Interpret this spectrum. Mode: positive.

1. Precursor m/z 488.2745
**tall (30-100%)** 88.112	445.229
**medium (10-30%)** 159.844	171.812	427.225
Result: The ion is C22H44NNaO7P+. A better scan would help confirm this. The spectrum may be mixed. It comes off at 3.0 min. CE 30.

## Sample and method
Source: Caenorhabditis elegans
Instrument: Thermo Orbitrap ID-X Tribrid
Material: whole worms (day 1 adults)
Genotype: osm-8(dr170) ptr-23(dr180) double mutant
Time: day 1 adult
Medium: NGM plates with OP50, 51 mM NaCl
Method: positive mode lipidomics, C18
Sample: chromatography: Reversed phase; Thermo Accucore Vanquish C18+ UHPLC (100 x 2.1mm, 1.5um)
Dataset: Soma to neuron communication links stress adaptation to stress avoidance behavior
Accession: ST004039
